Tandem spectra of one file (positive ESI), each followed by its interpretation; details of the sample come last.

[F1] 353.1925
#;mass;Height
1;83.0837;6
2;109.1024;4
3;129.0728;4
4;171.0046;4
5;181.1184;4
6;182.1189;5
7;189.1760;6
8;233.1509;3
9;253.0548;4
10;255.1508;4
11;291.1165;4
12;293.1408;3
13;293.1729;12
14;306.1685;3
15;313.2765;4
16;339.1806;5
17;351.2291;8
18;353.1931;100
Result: The ion is C17H30NaO6+. This scan alone may not settle the call. Retention 5.7 min.

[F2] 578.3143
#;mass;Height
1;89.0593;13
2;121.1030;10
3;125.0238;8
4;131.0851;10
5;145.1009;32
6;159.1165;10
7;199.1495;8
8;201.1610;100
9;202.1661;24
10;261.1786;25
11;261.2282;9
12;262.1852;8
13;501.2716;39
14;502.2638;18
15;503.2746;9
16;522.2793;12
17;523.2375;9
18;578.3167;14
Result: Tentative composition C27H48NO12+. This scan alone may not settle the call. Much of the strong signal is not assigned to this ion. Retention 5.7 min.

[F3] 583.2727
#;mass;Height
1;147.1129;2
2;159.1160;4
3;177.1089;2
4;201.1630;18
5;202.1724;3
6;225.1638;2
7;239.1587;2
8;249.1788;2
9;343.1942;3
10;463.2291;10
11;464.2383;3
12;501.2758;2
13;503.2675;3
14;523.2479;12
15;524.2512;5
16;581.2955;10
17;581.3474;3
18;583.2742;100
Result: Losses from the precursor: C2H4O2 to 523.2479. Small ions: 159.1160 C12H15+. Retention 5.7 min.

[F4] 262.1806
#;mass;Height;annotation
1;130.9983;3;
2;131.0874;4;
3;147.0818;3;
4;165.0627;4;
5;187.1084;3;
6;189.1257;3;C13H17O+
7;193.0219;3;
8;201.1092;3;
9;214.1242;5;
10;216.1187;4;
11;227.1802;3;
12;229.1442;37;C15H19NO+•
13;230.1505;3;
14;244.1695;45;C16H22NO+
15;245.1729;6;
16;247.1542;4;
17;262.1789;100;precursor
Result: Likely formula C16H23NO2 ([M+H]+, ion C16H24NO2+). This scan alone may not settle the call. Confidence 0.79. Retention 5.7 min.
Ranked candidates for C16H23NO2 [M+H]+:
Acrifoline, CC1CC23C4=CCCN2CCCC3C(O)CC4C1=O: 0.09
COc1ccc(C2(O)CCCN3CCCCC32)cc1: 0.03
none of these: 0.88

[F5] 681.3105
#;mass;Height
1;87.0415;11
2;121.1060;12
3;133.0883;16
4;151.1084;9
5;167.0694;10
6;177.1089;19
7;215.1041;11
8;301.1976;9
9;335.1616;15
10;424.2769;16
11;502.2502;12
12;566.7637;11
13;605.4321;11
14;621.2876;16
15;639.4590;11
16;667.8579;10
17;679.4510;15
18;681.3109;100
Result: The ion is C32H50NaO14+. This scan alone may not settle the call. Retention 5.7 min.

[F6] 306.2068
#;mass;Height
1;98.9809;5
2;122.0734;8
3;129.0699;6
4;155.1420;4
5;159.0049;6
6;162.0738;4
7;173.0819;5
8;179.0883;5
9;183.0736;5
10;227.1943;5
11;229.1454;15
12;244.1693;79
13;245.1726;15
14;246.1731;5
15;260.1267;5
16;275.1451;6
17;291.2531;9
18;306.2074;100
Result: Tentative formulas, best first: C18H28NO3+ 0.46. Small ions: 129.0699 C10H9+. Retention 5.8 min.

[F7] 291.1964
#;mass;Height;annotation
1;85.0994;9;
2;95.0846;6;C7H11+
3;100.1187;7;
4;119.0848;11;C9H11+
5;133.1006;7;C10H13+
6;151.0980;6;
7;161.0993;6;
8;161.1268;8;
9;199.0209;9;
10;217.1575;7;C15H21O+
11;234.1530;9;
12;249.1540;6;
13;249.1845;85;C16H25O2+
14;250.1745;8;
15;270.1090;14;
16;275.1634;7;C17H23O3+
17;289.2908;6;
18;291.1948;100;precursor
Result: The ion is C18H27O3+. This scan alone may not settle the call. Confidence 0.97. Retention 5.8 min.
Ranked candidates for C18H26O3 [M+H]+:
Octinoxate, CCCCC(CC)COC(=O)C=Cc1ccc(OC)cc1: 0.21
none of these: 0.79

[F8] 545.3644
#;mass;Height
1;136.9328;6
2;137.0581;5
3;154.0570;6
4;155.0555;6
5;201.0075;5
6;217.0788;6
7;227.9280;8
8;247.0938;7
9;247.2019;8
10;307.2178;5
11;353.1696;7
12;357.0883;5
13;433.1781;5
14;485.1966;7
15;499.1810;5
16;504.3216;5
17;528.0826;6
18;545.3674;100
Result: Tentative composition C27H54NaO9+. Another ion of the same compound would help confirm this. Retention 5.8 min.

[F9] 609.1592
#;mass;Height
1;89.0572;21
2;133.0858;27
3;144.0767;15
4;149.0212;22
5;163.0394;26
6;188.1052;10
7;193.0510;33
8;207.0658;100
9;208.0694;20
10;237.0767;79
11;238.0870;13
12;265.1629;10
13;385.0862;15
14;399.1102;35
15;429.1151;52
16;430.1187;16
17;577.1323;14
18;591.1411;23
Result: Tentative composition C31H29O13+. This scan alone may not settle the call. Retention 5.8 min.

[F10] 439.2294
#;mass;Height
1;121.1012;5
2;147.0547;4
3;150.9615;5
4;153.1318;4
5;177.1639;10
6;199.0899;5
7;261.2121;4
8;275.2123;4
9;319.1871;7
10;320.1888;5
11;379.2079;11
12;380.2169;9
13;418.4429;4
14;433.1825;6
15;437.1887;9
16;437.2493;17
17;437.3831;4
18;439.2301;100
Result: Tentative composition C21H36NaO8+. Retention 5.8 min.

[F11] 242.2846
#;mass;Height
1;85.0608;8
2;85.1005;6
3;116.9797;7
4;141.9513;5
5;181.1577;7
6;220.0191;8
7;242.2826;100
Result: Tentative composition C16H36N+. Retention 5.8 min.

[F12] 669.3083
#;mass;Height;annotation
1;79.0538;3;C6H7+
2;89.0587;3;C4H9O2+
3;119.0855;5;C9H11+
4;129.0662;2;
5;133.1003;3;C10H13+
6;137.0955;2;C9H13O+
7;171.1169;2;C13H15+
8;227.1797;11;C17H23+
9;228.1825;5;
10;287.2019;3;
11;489.2540;4;C20H41O13+
12;549.2710;9;
13;550.2732;3;
14;609.2858;14;C29H46NaO12+
15;610.2881;6;
16;666.0621;2;
17;667.3372;9;
18;669.3088;100;precursor
Result: Tentative composition C31H50NaO14+. This scan alone may not settle the call. Confidence 0.81. Retention 5.9 min.

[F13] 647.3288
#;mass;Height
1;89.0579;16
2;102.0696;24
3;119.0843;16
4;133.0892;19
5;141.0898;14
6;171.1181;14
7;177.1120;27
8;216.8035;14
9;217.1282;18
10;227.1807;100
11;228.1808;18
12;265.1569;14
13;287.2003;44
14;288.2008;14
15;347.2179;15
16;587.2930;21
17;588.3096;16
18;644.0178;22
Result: Tentative composition C31H51O14+. Another ion of the same compound would help confirm this. Retention 5.9 min.

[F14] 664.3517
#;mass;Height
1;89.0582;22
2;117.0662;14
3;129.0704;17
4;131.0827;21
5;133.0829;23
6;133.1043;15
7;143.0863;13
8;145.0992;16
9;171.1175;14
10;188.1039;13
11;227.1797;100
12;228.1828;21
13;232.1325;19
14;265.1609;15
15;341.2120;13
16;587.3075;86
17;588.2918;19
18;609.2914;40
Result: Tentative composition C31H54NO14+. Another ion of the same compound would help confirm this. Retention 5.9 min.

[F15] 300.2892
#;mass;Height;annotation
1;85.1007;4;C6H13+
2;96.0553;5;
3;97.1056;5;
4;175.1457;5;
5;197.0454;4;
6;252.2642;5;
7;253.2526;6;C17H33O+
8;264.2697;5;
9;272.2287;5;
10;280.2628;7;
11;281.2681;6;
12;282.2288;4;
13;282.2782;100;C18H36NO+
14;283.2840;48;
15;298.2408;4;
Result: Likely formula C18H37NO2 ([M+H]+, ion C18H38NO2+). This scan alone may not settle the call. Confidence 0.76. Retention 5.9 min.
Ranked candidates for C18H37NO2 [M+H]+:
3-dehydro-sphinganine, CCCCCCCCCCCCCCCC(=O)C(N)CO: 0.13
none of these: 0.87

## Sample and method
Sample origin: Homo sapiens
Acquired on: maXis
Study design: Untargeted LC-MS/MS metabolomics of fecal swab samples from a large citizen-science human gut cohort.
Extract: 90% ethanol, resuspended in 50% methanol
Clinical group: unhealthy (not otherwise specified)
Material: feces
Title: AmericanGut3K dataset
